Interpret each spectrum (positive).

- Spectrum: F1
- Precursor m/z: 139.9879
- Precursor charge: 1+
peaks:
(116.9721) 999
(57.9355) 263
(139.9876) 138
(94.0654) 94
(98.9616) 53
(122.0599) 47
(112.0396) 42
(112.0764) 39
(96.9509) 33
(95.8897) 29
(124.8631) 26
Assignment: Reads as inorganic or metal-containing ion. A better scan would help confirm this. Confidence 0.78. It comes off at 469 s.

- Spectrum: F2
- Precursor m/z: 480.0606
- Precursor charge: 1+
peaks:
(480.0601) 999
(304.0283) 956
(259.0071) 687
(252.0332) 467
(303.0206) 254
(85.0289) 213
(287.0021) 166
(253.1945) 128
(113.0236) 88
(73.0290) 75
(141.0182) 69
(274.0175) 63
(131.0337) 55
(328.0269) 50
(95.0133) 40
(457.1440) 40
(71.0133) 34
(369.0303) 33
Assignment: Low-mass fragments fit 113.0236 C5H5O3+, 85.0289 C4H5O2+, 73.0290 C3H5O2+. Tentative formulas, best first: C14H19NNaO16+ (86% of fragment height). It comes off at 449 s.

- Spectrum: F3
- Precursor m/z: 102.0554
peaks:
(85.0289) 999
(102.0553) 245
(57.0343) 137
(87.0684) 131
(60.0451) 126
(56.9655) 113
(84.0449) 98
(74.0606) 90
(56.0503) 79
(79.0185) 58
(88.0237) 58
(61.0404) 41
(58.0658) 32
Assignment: Likely formula C4H7NO2 ([M+H]+, ion C4H8NO2+). Confidence 0.75. It comes off at 465 s.
Assigned peaks: 56.0503 C3H6N+; 57.0343 C3H5O+; 60.0451 C2H6NO+; 74.0606 C3H8NO+; 84.0449 C4H6NO+; 85.0289 C4H5O2+; 102.0553 C4H8NO2+ (precursor)
Possible structures for C4H7NO2 [M+H]+ (probability): 0.27 Acetoacetamide, CC(=O)CC(N)=O; 0.73 other

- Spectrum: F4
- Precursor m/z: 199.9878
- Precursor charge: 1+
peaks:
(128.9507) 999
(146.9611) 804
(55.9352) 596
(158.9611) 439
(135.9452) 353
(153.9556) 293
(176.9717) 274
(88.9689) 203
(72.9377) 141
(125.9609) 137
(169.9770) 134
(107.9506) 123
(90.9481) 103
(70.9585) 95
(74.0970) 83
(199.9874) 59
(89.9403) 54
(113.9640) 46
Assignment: Reads as inorganic or metal-containing ion. Confidence 0.80. It comes off at 462 s.

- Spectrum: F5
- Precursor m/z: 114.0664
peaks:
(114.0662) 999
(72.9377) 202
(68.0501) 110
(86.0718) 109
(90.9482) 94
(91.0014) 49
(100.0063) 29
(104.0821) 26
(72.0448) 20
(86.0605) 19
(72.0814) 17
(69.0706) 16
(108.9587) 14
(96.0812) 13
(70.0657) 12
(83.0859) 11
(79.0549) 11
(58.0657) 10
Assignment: Ion formula probably C4H8N3O+. This spectrum alone may not be enough to confirm it. It comes off at 466 s.

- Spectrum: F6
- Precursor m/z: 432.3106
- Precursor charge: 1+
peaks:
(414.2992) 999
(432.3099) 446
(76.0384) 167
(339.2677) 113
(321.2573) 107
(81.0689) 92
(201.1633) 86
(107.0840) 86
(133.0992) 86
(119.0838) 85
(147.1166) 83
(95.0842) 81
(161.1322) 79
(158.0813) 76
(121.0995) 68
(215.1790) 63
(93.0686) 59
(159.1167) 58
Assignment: Ion formula C26H42NO4+; adduct and structure open. This ion alone may not settle the call. It comes off at 457 s.

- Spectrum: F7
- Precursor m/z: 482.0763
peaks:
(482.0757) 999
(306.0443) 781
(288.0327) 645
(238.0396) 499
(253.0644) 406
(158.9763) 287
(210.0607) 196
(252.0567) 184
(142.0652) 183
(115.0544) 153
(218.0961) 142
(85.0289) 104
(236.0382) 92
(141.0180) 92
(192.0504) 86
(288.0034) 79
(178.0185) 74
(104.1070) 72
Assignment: Low-mass fragments fit 142.0652 C10H8N+, 115.0544 C9H7+, 104.1070 C5H14NO+, 85.0289 C4H5O2+. It comes off at 465 s.

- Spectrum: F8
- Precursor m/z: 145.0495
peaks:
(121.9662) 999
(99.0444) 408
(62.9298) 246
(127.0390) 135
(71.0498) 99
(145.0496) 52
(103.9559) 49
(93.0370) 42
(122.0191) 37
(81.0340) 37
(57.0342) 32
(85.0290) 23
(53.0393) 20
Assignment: Ion formula C6H9O4+; adduct and structure open. Some main peaks are unassigned, so the spectrum may be mixed. It comes off at 466 s.

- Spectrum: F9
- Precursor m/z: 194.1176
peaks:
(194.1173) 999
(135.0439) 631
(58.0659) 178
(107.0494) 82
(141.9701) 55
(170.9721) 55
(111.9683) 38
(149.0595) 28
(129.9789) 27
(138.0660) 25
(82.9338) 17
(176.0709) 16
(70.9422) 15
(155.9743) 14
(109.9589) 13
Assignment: Ion formula probably C11H16NO2+. This spectrum alone may not be enough to confirm it. Confidence 0.75. It comes off at 461 s.
Assigned peaks: 58.0659 C3H8N+; 107.0494 C7H7O+; 135.0439 C8H7O2+; 149.0595 C9H9O2+; 194.1173 C11H16NO2+ (precursor)
Possible structures for C11H15NO2 [M+H]+ (probability): 0.17 Butyl 4-aminobenzoate, CCCCOC(=O)c1ccc(N)cc1; 0.83 other

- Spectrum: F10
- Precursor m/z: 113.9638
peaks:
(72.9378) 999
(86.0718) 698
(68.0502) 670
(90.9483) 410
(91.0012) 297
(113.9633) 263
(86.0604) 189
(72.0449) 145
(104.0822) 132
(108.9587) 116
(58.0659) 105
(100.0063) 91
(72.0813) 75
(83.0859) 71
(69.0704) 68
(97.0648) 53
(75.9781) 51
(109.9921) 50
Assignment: Reads as iron adduct ion (FeC2H4NO+). Confidence 0.97. It comes off at 462 s.

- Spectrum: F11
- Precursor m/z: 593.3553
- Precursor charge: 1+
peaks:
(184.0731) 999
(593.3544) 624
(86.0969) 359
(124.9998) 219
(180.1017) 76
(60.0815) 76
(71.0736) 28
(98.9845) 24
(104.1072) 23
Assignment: Tentatively the lipid PC 20:3;O (C28H50NO9P, [M+NH4]+). Confidence 0.64. It comes off at 466 s.
Assigned peaks: 60.0815 C3H10N+; 86.0969 C5H12N+; 124.9998 C2H6O4P+; 180.1017 C10H14NO2+; 184.0731 C5H15NO4P+; 593.3544 C28H54N2O9P+ (precursor)

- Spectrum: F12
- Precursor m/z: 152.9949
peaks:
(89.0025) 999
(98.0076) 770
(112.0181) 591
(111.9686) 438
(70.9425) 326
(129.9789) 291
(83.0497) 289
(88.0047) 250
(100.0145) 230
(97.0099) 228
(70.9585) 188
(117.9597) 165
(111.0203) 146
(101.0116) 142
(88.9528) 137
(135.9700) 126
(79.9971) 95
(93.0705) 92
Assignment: Neutral losses: NH3 to 135.9700. It comes off at 464 s.

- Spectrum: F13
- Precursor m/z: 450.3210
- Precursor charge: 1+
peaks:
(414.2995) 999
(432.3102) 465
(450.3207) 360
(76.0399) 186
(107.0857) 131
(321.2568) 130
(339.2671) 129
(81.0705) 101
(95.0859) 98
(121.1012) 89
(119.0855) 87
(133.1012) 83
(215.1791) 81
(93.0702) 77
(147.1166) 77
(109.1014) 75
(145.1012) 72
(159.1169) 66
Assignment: Tentatively glycodeoxycholic acid, CC(CCC(=O)NCC(=O)O)C1CCC2C3CCC4CC(O)CCC4(C)C3CC(O)C12C (C26H43NO5, [M+H]+). It comes off at 471 s.

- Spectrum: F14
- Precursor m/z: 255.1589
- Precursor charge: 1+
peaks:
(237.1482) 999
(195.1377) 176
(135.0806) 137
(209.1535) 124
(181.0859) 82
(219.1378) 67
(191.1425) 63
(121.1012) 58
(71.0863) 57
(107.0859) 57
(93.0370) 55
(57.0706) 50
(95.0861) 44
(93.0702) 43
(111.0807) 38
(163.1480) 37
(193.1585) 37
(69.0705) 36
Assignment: Likely formula C14H22O4 ([M+H]+, ion C14H23O4+). It comes off at 456 s.

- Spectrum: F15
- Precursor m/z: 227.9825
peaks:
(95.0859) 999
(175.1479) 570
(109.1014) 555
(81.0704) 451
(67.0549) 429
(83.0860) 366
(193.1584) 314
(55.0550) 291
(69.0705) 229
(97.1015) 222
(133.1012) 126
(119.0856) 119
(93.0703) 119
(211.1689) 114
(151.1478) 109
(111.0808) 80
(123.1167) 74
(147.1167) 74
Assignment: Reads as iron adduct ion (FeC6H8N2O4+). A better scan would help confirm this. Confidence 0.88. It comes off at 446 s.

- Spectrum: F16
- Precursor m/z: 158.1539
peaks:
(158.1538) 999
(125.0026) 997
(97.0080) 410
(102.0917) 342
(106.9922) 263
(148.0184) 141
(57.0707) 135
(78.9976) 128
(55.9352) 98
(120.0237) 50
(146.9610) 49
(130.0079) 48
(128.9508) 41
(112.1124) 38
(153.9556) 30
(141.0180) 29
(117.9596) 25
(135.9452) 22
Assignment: Ion formula probably C9H20NO+. Some main peaks are unassigned, so the spectrum may be mixed. It comes off at 460 s.

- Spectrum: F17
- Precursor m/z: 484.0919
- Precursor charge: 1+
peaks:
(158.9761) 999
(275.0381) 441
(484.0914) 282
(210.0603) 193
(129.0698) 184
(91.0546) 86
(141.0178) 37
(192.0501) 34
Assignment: Low-mass fragments fit 129.0698 C10H9+, 91.0546 C7H7+. It comes off at 466 s.

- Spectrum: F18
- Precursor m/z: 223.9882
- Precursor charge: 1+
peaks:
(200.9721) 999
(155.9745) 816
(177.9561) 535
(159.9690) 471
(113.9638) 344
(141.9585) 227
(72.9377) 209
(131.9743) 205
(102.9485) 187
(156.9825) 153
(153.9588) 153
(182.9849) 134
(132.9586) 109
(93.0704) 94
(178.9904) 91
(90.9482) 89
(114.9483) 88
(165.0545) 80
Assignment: Reads as inorganic or metal-containing ion. Confidence 0.80. It comes off at 460 s.

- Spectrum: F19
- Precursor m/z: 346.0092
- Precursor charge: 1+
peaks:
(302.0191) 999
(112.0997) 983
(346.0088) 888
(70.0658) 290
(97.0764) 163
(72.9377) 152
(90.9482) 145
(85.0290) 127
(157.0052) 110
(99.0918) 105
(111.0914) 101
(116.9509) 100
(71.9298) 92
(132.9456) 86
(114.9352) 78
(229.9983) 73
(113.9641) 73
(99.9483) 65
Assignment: Reads as iron adduct ion (FeC10H14N2O8+). Confidence 0.67. It comes off at 457 s.

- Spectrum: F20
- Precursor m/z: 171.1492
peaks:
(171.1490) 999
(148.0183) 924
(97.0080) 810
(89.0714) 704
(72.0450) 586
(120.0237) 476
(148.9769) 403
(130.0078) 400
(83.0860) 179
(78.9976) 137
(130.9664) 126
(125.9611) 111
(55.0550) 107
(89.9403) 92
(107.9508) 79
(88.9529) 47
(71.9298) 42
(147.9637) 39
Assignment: Likely formula C9H18N2O ([M+H]+, ion C9H19N2O+). Some main peaks are unassigned, so the spectrum may be mixed. It comes off at 464 s.

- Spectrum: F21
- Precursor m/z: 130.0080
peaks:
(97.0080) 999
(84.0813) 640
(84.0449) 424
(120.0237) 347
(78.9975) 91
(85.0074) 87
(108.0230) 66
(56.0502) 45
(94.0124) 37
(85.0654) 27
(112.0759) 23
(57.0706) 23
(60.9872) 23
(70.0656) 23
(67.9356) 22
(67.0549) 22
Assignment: Reads as aluminium adduct ion (AlC3H5NO3+). Confidence 0.52. It comes off at 454 s.

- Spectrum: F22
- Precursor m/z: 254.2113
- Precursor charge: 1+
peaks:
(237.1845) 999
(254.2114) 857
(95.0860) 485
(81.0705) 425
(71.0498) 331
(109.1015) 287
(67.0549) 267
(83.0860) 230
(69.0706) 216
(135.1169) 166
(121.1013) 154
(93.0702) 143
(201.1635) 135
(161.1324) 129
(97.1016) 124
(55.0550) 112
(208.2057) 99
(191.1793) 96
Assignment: Ion formula C15H28NO2+; adduct and structure open. Confidence 1.00. It comes off at 468 s.
Assigned peaks: 55.0550 C4H7+; 67.0549 C5H7+; 69.0706 C5H9+; 71.0498 C4H7O+; 81.0705 C6H9+; 83.0860 C6H11+; 93.0702 C7H9+; 95.0860 C7H11+; 97.1016 C7H13+; 109.1015 C8H13+; 121.1013 C9H13+; 135.1169 C10H15+; 161.1324 C12H17+; 191.1793 C14H23+; 201.1635 C15H21+; 208.2057 C14H26N+; 254.2114 C15H28NO2+ (precursor)

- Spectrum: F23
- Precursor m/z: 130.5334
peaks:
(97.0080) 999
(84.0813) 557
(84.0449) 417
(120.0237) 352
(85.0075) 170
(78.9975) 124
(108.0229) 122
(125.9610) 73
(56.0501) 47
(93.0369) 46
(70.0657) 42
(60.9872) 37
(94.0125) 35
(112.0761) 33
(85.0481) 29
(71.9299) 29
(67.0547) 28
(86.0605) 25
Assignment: Unknown. It comes off at 471 s.

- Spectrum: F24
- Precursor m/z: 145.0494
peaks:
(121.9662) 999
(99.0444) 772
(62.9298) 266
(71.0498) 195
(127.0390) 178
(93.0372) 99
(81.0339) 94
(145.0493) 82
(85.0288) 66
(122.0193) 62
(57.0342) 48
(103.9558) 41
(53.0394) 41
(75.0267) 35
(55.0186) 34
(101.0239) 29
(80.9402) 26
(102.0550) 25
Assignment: Ion formula C6H9O4+; adduct and structure open. It comes off at 444 s.

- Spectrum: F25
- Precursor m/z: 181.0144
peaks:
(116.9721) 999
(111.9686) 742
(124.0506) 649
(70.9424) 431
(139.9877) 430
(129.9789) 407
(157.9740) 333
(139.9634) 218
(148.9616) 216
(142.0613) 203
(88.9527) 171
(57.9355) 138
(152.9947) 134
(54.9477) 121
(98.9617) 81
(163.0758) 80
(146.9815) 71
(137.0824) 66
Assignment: Reads as inorganic or metal-containing ion. Confidence 0.80. It comes off at 469 s.

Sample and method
Species: Homo sapiens
MS platform: Q Exactive Plus
Study design: Demo dataset from two patients with COVID-19, prepared for a feature-based molecular networking workshop.
This injection: clinical group: COVID-19
Data set: R COV01 Demo Datasets Workshop GNPS FBMN Patients 17 and 18
